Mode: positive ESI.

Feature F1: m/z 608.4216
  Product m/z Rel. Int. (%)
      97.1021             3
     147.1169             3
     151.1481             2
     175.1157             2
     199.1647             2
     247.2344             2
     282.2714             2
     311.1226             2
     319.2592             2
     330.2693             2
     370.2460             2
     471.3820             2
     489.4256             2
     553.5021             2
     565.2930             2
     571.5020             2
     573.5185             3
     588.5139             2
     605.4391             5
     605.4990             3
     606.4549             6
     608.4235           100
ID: Fragments with one fitting formula: 151.1481 C11H19+, 147.1169 C11H15+, 97.1021 C7H13+. Elutes at 13.8 min.

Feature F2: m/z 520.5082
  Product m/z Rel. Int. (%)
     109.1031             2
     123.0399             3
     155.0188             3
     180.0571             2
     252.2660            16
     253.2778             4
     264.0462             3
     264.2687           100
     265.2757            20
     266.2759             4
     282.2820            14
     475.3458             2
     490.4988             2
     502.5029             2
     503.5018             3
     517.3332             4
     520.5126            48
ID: The ion is C34H66NO2+. A better scan would help confirm this. Elutes at 13.9 min.
Peak assignments: 520.5126 C34H66NO2+ precursor; 264.2687 C18H34N+

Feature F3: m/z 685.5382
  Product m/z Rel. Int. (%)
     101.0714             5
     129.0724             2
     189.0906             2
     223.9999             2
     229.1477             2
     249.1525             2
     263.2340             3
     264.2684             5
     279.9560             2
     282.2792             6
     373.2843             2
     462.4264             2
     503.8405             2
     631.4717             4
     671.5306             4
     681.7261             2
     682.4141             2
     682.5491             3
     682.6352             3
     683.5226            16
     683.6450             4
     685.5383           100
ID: Fragments with one fitting formula: 101.0714 C4H9N2O+. Elutes at 13.8 min.

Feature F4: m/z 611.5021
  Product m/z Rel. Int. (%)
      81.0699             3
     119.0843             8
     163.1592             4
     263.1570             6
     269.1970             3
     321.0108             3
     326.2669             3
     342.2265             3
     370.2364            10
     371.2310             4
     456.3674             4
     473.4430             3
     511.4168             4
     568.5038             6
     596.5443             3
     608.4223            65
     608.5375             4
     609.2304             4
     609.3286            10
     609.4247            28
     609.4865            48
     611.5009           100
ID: Ion formula probably C40H67O4+. Elutes at 13.8 min.

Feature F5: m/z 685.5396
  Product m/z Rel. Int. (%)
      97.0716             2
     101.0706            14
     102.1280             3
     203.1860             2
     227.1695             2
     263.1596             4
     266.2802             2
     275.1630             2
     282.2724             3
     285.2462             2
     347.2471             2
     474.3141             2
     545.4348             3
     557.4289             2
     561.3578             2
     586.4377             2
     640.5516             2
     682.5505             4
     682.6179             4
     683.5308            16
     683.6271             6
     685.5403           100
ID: Fragments with one fitting formula: 102.1280 C6H16N+, 101.0706 C4H9N2O+. Elutes at 13.8 min.

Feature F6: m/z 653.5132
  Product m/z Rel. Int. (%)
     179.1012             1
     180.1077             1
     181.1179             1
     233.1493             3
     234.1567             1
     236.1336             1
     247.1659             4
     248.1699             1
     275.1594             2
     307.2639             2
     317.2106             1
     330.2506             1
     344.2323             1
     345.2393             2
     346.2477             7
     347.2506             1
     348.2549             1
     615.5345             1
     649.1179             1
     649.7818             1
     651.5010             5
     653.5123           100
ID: Candidate ion formulas, none certain: C34H73N2O7S+ (score 0.09, explains 77%). Elutes at 13.9 min.

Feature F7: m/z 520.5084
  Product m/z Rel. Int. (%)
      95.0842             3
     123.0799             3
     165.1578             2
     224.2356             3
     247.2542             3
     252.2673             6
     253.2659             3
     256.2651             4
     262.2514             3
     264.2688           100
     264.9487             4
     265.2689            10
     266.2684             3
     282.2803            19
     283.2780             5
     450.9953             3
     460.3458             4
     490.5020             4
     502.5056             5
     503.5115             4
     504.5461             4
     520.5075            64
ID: The ion is C34H66NO2+. A better scan would help confirm this. Elutes at 13.9 min.
Peak assignments: 520.5075 C34H66NO2+ precursor; 282.2803 C18H36NO+; 264.2688 C18H34N+

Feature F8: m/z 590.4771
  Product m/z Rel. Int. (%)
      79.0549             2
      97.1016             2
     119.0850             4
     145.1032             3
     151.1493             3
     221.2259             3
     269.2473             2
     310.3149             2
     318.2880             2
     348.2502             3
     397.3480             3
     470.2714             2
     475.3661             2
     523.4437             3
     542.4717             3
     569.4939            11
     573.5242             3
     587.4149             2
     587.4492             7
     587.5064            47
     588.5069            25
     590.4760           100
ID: Ion formula probably C36H64NO5+. A better scan would help confirm this. Elutes at 13.8 min.

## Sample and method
Organism or sample type: Mus musculus
Mass spectrometer: maXis
Preparation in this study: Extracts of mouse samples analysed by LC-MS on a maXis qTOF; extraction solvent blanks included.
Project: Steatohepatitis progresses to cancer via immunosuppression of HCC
